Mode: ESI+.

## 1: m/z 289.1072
1) 121.028   5.7 [C7H5O2+]
2) 149.060   10.9 [C9H9O2+]
3) 153.055   100.0 [C8H9O3+]
Result: Likely formula C16H16O5 ([M+H]+, ion C16H17O5+). (p = 0.86). RT = 11.4 min

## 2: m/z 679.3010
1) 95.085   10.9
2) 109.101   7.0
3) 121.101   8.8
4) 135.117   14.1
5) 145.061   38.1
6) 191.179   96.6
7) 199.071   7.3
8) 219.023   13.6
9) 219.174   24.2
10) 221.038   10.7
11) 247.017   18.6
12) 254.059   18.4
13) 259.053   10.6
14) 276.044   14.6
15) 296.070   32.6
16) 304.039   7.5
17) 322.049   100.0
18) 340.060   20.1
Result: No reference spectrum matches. No formula scored well. Fragments with one fitting formula: 145.061 C5H9N2O3+, 121.101 C9H13+, 109.101 C8H13+, 95.085 C7H11+. RT = 11.4 min

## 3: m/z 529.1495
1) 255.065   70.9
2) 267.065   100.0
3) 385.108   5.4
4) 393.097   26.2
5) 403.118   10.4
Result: Likely formula C30H24O9 ([M+H]+, ion C30H25O9+). RT = 11.6 min

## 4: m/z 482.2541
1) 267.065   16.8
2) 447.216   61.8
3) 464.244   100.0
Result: Tentative composition C28H36NO6+. RT = 11.8 min

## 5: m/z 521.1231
1) 255.065   100.0 [C15H11O4+]
2) 267.065   77.0 [C16H11O4+]
3) 521.122   4.1 [precursor]
Result: Tentative composition C31H21O8+. (p = 0.71). RT = 11.9 min

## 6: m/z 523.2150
1) 91.097   5.0
2) 116.926   5.5
3) 167.031   4.9 [C6H8NaO4+]
4) 227.053   15.7
5) 231.173   8.2 [C16H23O+]
6) 255.064   13.3 [C15H11O4+]
7) 257.151   5.7 [C15H22NaO2+]
8) 269.081   57.7 [C16H13O4+]
9) 271.042   94.5 [C9H12NaO8+]
10) 274.147   7.0
11) 275.162   100.0 [C15H24NaO3+]
12) 383.092   31.9
13) 384.099   14.9
14) 398.114   54.9
15) 427.894   6.0
16) 479.225   53.5
17) 514.758   5.5
18) 523.217   30.4 [precursor]
Result: Tentative composition C24H36NaO11+. (p = 0.74). RT = 11.9 min

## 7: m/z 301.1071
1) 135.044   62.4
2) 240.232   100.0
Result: Likely formula C17H16O5 ([M+H]+, ion C17H17O5+). Much of the strong signal is not assigned to this ion. RT = 12.3 min

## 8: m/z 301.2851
1) 135.044   42.1
2) 183.174   6.2 [C12H23O+]
3) 240.204   4.1
4) 240.232   100.0 [C15H30NO+ (loss of C2H7NO)]
Result: Tentative composition C17H37N2O2+. (p = 0.53). RT = 12.3 min.
Chance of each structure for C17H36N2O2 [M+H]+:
lauramidopropyl dimethylamine oxide, CCCCCCCCCCCC(=O)NCCC[N+](C)(C)[O-] 42%
none of these 58%

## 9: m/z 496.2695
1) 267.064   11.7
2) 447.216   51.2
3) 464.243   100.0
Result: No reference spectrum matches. Formula candidates: C29H38NO6+ 0.88. If C29H38NO6+: fragment formulas: 464.243 C28H34NO5+, 447.216 C28H31O5+, 267.064 C16H11O4+. Neutral losses: CH4O to 464.243. RT = 12.6 min

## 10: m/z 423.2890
1) 97.855   5.8
2) 164.902   5.6
3) 190.800   5.5
4) 214.806   5.5
5) 240.232   100.0 [C15H30NO+]
6) 297.076   15.1
Result: Tentatively CCCCCCCCCCCC(=O)NCCC[N+](C)(C)CC(O)CS(=O)(=O)[O-] or a related isomer (C20H42N2O5S, [M+H]+). (p = 0.69). RT = 12.6 min.
Chance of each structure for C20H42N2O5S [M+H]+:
CCCCCCCCCCCC(=O)NCCC[N+](C)(C)CC(O)CS(=O)(=O)[O-] 69%
none of these 31%

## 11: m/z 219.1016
1) 81.250   5.0
2) 94.817   5.9
3) 121.028   100.0 [C7H5O2+ (loss of C6H10O)]
4) 149.059   71.4 [C9H9O2+ (loss of C4H6O)]
5) 155.608   6.9
6) 164.690   5.3
7) 173.504   44.0
8) 203.143   6.4
Result: Ion formula C13H15O3+; adduct and structure open. (p = 0.99). RT = 12.6 min.
Chance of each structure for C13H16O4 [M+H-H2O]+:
4-(4-ethoxyphenyl)-2-methyl-4-oxobutanoic acid, CCOc1ccc(C(=O)CC(C)C(=O)O)cc1 35%
5-(4-ethoxyphenyl)-5-oxopentanoic acid, CCOc1ccc(C(=O)CCCC(=O)O)cc1 9%
4-(4-ethoxyphenyl)-3-methyl-4-oxobutanoic acid, CCOc1ccc(C(=O)C(C)CC(=O)O)cc1 6%
none of these 50%

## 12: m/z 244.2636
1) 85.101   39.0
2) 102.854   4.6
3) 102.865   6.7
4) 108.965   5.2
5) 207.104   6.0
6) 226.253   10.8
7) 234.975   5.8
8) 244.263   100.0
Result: Ion formula C15H34NO+; adduct and structure open. RT = 12.7 min

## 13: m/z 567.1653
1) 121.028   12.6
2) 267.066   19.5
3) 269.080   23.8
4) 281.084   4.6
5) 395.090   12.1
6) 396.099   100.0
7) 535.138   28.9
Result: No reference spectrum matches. Formula candidates: C28H32NaO9S+ 0.30. Neutral losses: CH4O to 535.138. RT = 12.8 min

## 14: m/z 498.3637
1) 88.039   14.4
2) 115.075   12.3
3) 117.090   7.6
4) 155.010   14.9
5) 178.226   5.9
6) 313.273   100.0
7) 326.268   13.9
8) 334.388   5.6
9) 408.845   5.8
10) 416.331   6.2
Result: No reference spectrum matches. No formula scored well. Fragments with one fitting formula: 117.090 C6H13O2+, 115.075 C6H11O2+, 88.039 C3H6NO2+. RT = 13.0 min

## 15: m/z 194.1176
1) 92.049   18.5 [C6H6N+]
2) 117.069   4.5 [C9H9+ (loss of C2H7NO2)]
3) 135.044   10.4 [C8H7O2+ (loss of C3H9N)]
4) 152.107   100.0 [C9H14NO+ (loss of C2H2O)]
Result: Tentatively fusaric acid methyl ester, CCCCc1ccc(C(=O)OC)nc1 (C11H15NO2, [M+H]+). Class: Pyridines and derivatives. (p = 0.53). RT = 13.4 min.
Chance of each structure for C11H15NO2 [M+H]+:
fusaric acid methyl ester, CCCCc1ccc(C(=O)OC)nc1 53%
none of these 47%

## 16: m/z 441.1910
1) 121.028   100.0 [C7H5O2+]
2) 143.564   5.6
3) 173.503   43.3
4) 179.069   14.0 [C10H11O3+]
5) 315.510   5.2
6) 423.179   8.7 [C25H27O6+ (loss of H2O)]
Result: Ion formula C25H29O7+; adduct and structure open. (p = 0.97). RT = 13.5 min

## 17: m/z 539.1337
1) 115.075   6.3
2) 255.065   19.6 [C15H11O4+]
3) 267.065   100.0 [C16H11O4+]
4) 282.280   5.0
5) 283.280   4.4
Result: Tentative composition C31H23O9+. (p = 0.80). RT = 13.9 min

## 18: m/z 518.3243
1) 86.096   6.0 [C5H12N+]
2) 104.106   28.0 [C5H14NO+]
3) 125.000   4.3 [C2H6O4P+]
4) 184.073   100.0 [C5H15NO4P+]
Result: Likely formula C26H48NO7P ([M+H]+, ion C26H49NO7P+). (p = 0.90). RT = 14.3 min

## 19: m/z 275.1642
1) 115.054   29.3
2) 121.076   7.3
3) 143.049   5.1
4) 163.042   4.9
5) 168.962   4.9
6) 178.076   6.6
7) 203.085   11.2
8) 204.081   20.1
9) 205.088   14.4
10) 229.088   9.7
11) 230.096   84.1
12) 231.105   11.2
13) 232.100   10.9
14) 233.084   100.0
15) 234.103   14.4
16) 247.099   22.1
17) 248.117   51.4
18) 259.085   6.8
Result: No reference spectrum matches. No formula scored well. Fragments with one fitting formula: 115.054 C9H7+. RT = 14.8 min

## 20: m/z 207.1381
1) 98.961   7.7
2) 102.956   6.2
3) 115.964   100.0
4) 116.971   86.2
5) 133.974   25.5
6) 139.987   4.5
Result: Tentative composition C13H19O2+. This spectrum alone may not be enough to confirm it. Much of the strong signal is not assigned to this ion. RT = 14.9 min

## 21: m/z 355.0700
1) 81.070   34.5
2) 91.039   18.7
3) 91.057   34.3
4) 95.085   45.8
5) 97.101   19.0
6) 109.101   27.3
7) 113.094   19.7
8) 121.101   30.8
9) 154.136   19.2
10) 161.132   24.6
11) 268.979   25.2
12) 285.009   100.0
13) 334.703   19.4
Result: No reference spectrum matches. No formula scored well. Fragments with one fitting formula: 121.101 C9H13+, 109.101 C8H13+, 97.101 C7H13+, 95.085 C7H11+, 91.039 C3H7O3+, 81.070 C6H9+. RT = 15.6 min

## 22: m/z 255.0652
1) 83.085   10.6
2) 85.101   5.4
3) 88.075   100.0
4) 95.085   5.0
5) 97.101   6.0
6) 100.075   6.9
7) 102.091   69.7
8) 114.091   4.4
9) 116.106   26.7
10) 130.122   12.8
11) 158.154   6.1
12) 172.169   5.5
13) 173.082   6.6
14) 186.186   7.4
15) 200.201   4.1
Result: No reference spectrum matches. No formula scored well. Fragments with one fitting formula: 173.082 C9H9N4+, 116.106 C6H14NO+, 102.091 C5H12NO+, 100.075 C5H10NO+, 88.075 C4H10NO+. RT = 16.4 min

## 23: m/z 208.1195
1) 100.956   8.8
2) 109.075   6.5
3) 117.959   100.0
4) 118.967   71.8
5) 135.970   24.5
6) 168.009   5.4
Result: Reads as inorganic or metal-containing ion. (p = 0.80). RT = 16.5 min

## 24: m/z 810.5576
1) 85.101   16.1 [C6H13+]
2) 87.043   25.7 [C4H7O2+]
3) 89.059   87.6 [C4H9O2+]
4) 121.064   15.2 [C8H9O+]
5) 131.070   8.4 [C6H11O3+]
6) 133.085   52.9 [C6H13O3+]
7) 135.080   8.9 [C9H11O+]
8) 147.080   20.9 [C10H11O+]
9) 149.096   10.4 [C10H13O+]
10) 163.111   9.2 [C11H15O+]
11) 165.091   13.9 [C10H13O2+]
12) 167.107   4.9
13) 177.112   6.7 [C8H17O4+]
14) 193.122   7.8 [C12H17O2+]
15) 200.189   4.5
16) 247.205   100.0 [C17H27O+]
17) 291.231   57.1 [C19H31O2+]
Result: Tentatively CCCCCCCCCc1ccc(OCCOCCOCCOCCOCCOCCOCCOCCOCCOCCOCCOCCOCCO)cc1 or a related isomer (C41H76O14, [M+NH4]+). (p = 0.52). RT = 16.8 min.
Chance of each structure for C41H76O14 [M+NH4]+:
CCCCCCCCCc1ccc(OCCOCCOCCOCCOCCOCCOCCOCCOCCOCCOCCOCCOCCO)cc1 23%
CCCCCCC(C)(C)c1ccc(OCCOCCOCCOCCOCCOCCOCCOCCOCCOCCOCCOCCOCCO)cc1 5%
CCC(C)CCC(CC)c1ccc(OCCOCCOCCOCCOCCOCCOCCOCCOCCOCCOCCOCCOCCO)cc1 5%
CCCCCC(C)(CC)c1ccc(OCCOCCOCCOCCOCCOCCOCCOCCOCCOCCOCCOCCOCCO)cc1 3%
none of these 64%

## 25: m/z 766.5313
1) 85.101   17.9 [C6H13+]
2) 87.043   20.5 [C4H7O2+]
3) 89.059   88.7 [C4H9O2+]
4) 121.064   23.5 [C8H9O+]
5) 131.070   4.1 [C6H11O3+]
6) 133.085   60.5 [C6H13O3+]
7) 135.080   5.7 [C9H11O+]
8) 147.080   18.8 [C10H11O+]
9) 149.095   11.8 [C10H13O+]
10) 163.112   7.1 [C11H15O+]
11) 165.090   13.6 [C10H13O2+]
12) 177.111   8.0 [C8H17O4+]
13) 191.107   4.3
14) 247.205   100.0 [C17H27O+]
15) 273.221   4.0 [C19H29O+]
16) 291.232   61.9
Result: Tentatively CCCCCCCCCc1ccc(OCCOCCOCCOCCOCCOCCOCCOCCOCCOCCOCCOCCO)cc1 or a related isomer (C39H72O13, [M+NH4]+). (p = 0.52). RT = 16.8 min.
Chance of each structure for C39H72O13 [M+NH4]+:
CCCCCCCCCc1ccc(OCCOCCOCCOCCOCCOCCOCCOCCOCCOCCOCCOCCO)cc1 33%
CCCCCCC(C)(C)c1ccc(OCCOCCOCCOCCOCCOCCOCCOCCOCCOCCOCCOCCO)cc1 4%
none of these 63%

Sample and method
Sample origin: Sorghum bicolor
MS platform: Orbitrap Fusion
Method: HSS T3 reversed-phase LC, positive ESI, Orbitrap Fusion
Strain: accession PI56
Material: root
Title: Sorghum Root Metabolomics
